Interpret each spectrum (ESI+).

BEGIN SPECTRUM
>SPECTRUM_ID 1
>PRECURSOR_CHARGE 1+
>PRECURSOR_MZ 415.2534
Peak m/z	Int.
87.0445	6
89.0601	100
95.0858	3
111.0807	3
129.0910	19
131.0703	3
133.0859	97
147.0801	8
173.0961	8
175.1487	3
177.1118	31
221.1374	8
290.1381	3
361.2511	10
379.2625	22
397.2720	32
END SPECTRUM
Low-mass fragments fit 133.0859 C6H13O3+, 129.0910 C7H13O2+, 89.0601 C4H9O2+, 87.0445 C4H7O2+. Often a marker: 133.0859 (polyethylene glycol unit), 89.0601 (polyethylene glycol unit); isomers are possible. It comes off at 4.6 min.

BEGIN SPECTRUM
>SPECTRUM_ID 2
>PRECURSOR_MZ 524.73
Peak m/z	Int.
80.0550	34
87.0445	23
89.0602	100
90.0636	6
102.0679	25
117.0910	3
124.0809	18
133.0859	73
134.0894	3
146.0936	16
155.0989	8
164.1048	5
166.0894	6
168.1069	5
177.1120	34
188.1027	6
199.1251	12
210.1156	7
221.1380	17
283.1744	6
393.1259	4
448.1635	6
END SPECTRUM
Low-mass fragments fit 133.0859 C6H13O3+, 89.0602 C4H9O2+, 87.0445 C4H7O2+. Often a marker: 133.0859 (polyethylene glycol unit), 89.0602 (polyethylene glycol unit); isomers are possible. It comes off at 4.6 min.

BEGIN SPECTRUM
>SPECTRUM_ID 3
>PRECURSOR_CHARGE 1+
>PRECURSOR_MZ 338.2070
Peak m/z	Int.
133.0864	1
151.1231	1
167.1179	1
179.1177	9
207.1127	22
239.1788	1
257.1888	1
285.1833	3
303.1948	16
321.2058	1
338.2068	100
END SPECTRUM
No annotation. It comes off at 4.6 min.

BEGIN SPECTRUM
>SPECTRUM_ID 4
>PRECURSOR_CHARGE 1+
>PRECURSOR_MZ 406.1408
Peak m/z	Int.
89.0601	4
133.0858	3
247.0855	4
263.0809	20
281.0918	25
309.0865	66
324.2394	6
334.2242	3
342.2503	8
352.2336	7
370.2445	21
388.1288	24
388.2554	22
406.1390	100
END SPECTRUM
Low-mass fragments fit 89.0601 C4H9O2+. It comes off at 4.6 min.

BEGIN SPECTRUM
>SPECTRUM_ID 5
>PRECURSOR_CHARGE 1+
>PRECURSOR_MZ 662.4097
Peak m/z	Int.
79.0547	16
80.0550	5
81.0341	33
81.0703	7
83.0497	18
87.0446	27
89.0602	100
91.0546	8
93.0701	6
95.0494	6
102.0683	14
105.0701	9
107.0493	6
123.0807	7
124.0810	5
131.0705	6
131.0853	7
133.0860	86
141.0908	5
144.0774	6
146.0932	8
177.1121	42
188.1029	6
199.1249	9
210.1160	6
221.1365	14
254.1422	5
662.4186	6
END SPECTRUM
Low-mass fragments fit 133.0860 C6H13O3+, 131.0853 C10H11+, 131.0705 C6H11O3+, 123.0807 C8H11O+, 107.0493 C7H7O+, 105.0701 C8H9+, 95.0494 C6H7O+, 93.0701 C7H9+, 91.0546 C7H7+, 89.0602 C4H9O2+, 87.0446 C4H7O2+, 83.0497 C5H7O+, 81.0703 C6H9+, 81.0341 C5H5O+, 79.0547 C6H7+. Often a marker: 133.0860 (polyethylene glycol unit), 89.0602 (polyethylene glycol unit); isomers are possible. It comes off at 4.6 min.

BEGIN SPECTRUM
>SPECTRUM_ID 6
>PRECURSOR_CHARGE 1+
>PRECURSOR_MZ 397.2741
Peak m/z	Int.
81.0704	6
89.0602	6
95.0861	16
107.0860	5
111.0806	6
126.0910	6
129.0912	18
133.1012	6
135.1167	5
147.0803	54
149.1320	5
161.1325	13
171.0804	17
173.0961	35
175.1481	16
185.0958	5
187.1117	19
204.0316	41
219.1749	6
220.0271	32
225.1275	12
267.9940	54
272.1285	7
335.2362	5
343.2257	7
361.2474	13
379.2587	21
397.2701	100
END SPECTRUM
Low-mass fragments fit 161.1325 C12H17+, 149.1320 C11H17+, 135.1167 C10H15+, 133.1012 C10H13+, 129.0912 C7H13O2+, 111.0806 C7H11O+, 107.0860 C8H11+, 95.0861 C7H11+, 89.0602 C4H9O2+, 81.0704 C6H9+. It comes off at 4.6 min.

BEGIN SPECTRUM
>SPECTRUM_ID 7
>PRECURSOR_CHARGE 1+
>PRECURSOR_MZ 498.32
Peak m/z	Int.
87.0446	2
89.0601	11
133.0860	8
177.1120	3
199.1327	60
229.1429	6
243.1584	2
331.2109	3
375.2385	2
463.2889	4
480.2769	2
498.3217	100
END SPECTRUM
Low-mass fragments fit 133.0860 C6H13O3+, 89.0601 C4H9O2+. Often a marker: 89.0601 (polyethylene glycol unit); isomers are possible. It comes off at 4.6 min.

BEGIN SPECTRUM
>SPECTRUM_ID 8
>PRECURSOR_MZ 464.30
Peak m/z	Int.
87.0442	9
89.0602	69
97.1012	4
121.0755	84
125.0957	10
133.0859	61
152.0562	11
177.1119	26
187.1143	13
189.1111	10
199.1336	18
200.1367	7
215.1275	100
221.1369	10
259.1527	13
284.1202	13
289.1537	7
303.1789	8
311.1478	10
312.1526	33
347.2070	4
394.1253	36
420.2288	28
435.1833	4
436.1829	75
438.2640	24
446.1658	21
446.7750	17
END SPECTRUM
Low-mass fragments fit 133.0859 C6H13O3+, 121.0755 C7H9N2+, 89.0602 C4H9O2+, 87.0442 C4H7O2+. Often a marker: 133.0859 (polyethylene glycol unit), 89.0602 (polyethylene glycol unit); isomers are possible. It comes off at 4.6 min.

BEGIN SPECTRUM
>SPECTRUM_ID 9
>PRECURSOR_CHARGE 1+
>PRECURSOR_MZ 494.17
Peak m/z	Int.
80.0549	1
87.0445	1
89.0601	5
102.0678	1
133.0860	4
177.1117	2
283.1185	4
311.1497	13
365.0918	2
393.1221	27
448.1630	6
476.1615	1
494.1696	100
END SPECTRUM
Low-mass fragments fit 133.0860 C6H13O3+, 89.0601 C4H9O2+. Often a marker: 89.0601 (polyethylene glycol unit); isomers are possible. It comes off at 4.7 min.

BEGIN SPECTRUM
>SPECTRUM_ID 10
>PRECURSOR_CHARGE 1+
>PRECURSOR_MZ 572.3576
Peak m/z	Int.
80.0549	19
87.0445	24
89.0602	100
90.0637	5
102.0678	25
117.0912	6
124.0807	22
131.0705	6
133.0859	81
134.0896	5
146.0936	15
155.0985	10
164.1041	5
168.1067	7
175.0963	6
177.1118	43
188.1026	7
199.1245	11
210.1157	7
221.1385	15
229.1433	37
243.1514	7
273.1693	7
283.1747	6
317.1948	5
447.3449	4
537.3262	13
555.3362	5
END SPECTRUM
Low-mass fragments fit 133.0859 C6H13O3+, 131.0705 C6H11O3+, 117.0912 C6H13O2+, 89.0602 C4H9O2+, 87.0445 C4H7O2+. Often a marker: 133.0859 (polyethylene glycol unit), 89.0602 (polyethylene glycol unit); isomers are possible. It comes off at 4.7 min.

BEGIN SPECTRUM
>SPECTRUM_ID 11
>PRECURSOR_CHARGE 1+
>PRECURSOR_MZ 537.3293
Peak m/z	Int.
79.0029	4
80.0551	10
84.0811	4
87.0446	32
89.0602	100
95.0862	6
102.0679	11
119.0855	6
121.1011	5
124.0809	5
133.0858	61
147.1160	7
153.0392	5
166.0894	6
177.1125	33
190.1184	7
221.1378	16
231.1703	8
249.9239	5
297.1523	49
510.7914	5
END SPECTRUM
Low-mass fragments fit 133.0858 C6H13O3+, 121.1011 C9H13+, 119.0855 C9H11+, 95.0862 C7H11+, 89.0602 C4H9O2+, 87.0446 C4H7O2+. Often a marker: 133.0858 (polyethylene glycol unit), 89.0602 (polyethylene glycol unit); isomers are possible. It comes off at 4.7 min.

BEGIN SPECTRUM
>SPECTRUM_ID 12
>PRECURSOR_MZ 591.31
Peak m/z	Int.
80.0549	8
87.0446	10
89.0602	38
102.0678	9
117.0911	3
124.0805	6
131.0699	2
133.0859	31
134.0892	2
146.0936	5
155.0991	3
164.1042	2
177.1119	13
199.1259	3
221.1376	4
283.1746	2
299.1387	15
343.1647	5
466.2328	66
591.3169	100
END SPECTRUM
Low-mass fragments fit 133.0859 C6H13O3+, 89.0602 C4H9O2+, 87.0446 C4H7O2+. Often a marker: 133.0859 (polyethylene glycol unit), 89.0602 (polyethylene glycol unit); isomers are possible. It comes off at 4.8 min.

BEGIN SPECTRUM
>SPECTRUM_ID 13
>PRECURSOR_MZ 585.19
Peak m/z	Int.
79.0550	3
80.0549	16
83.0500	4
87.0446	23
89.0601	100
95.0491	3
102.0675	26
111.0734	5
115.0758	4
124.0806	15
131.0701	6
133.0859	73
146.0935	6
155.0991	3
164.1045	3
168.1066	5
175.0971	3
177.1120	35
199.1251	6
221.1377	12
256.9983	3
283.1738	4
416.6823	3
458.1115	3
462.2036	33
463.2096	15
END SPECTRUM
Low-mass fragments fit 133.0859 C6H13O3+, 131.0701 C6H11O3+, 89.0601 C4H9O2+, 87.0446 C4H7O2+. Often a marker: 133.0859 (polyethylene glycol unit), 89.0601 (polyethylene glycol unit); isomers are possible. It comes off at 4.8 min.

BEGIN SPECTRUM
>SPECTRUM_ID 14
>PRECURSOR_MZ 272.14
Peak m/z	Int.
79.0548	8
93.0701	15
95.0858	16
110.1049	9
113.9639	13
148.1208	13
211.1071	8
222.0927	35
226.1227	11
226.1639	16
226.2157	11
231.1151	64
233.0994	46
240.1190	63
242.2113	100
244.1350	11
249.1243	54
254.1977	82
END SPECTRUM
Low-mass fragments fit 95.0858 C7H11+, 93.0701 C7H9+, 79.0548 C6H7+. It comes off at 4.8 min.

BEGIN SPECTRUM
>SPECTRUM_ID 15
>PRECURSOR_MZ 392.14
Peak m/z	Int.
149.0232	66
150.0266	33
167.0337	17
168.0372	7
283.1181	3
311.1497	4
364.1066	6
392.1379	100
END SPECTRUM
Unassigned. It comes off at 4.8 min.

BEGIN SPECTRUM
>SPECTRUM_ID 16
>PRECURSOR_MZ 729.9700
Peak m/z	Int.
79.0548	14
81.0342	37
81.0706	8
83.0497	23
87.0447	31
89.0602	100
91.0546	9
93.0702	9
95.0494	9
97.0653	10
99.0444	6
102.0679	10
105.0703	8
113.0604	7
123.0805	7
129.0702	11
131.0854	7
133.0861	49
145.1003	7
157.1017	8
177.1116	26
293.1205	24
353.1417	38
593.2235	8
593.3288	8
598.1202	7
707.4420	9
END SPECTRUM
Low-mass fragments fit 157.1017 C12H13+, 133.0861 C6H13O3+, 131.0854 C10H11+, 129.0702 C10H9+, 123.0805 C8H11O+, 113.0604 C6H9O2+, 105.0703 C8H9+, 99.0444 C5H7O2+, 97.0653 C6H9O+, 95.0494 C6H7O+, 93.0702 C7H9+, 91.0546 C7H7+, 89.0602 C4H9O2+, 87.0447 C4H7O2+, 83.0497 C5H7O+, 81.0706 C6H9+, 81.0342 C5H5O+, 79.0548 C6H7+. Often a marker: 133.0861 (polyethylene glycol unit), 89.0602 (polyethylene glycol unit); isomers are possible. It comes off at 4.8 min.

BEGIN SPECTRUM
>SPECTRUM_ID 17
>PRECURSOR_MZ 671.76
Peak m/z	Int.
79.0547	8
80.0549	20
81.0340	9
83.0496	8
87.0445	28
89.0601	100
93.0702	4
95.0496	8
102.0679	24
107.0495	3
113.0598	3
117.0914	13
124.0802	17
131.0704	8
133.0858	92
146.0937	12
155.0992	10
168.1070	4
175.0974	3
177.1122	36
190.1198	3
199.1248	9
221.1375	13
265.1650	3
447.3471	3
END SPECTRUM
Low-mass fragments fit 133.0858 C6H13O3+, 131.0704 C6H11O3+, 117.0914 C6H13O2+, 95.0496 C6H7O+, 89.0601 C4H9O2+, 87.0445 C4H7O2+, 83.0496 C5H7O+, 81.0340 C5H5O+, 79.0547 C6H7+. Often a marker: 133.0858 (polyethylene glycol unit), 89.0601 (polyethylene glycol unit); isomers are possible. It comes off at 4.8 min.

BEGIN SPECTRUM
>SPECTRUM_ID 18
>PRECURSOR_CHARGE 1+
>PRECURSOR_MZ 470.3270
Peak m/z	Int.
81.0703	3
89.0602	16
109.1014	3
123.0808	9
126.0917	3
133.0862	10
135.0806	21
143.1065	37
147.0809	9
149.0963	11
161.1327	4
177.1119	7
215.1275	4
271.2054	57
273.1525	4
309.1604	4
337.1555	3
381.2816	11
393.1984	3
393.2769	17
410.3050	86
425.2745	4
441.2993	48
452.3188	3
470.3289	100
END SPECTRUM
Low-mass fragments fit 149.0963 C10H13O+, 143.1065 C8H15O2+, 135.0806 C9H11O+, 133.0862 C6H13O3+, 123.0808 C8H11O+, 89.0602 C4H9O2+. Often a marker: 89.0602 (polyethylene glycol unit); isomers are possible. It comes off at 4.8 min.

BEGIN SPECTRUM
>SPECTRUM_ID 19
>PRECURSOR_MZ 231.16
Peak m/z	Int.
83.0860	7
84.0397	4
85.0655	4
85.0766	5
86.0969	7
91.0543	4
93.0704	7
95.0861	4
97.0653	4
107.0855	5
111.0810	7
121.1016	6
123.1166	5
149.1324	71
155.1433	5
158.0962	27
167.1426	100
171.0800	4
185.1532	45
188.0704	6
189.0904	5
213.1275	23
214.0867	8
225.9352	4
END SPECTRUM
Low-mass fragments fit 158.0962 C11H12N+, 111.0810 C7H11O+, 86.0969 C5H12N+, 83.0860 C6H11+. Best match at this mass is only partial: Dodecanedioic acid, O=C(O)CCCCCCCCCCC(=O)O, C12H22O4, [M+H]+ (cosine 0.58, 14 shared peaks). It comes off at 4.8 min.

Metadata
Sample origin: Homo sapiens
Mass spectrometer: Q Exactive
Method: Q Exactive
Material: feces
Study: AMG SeedGrant
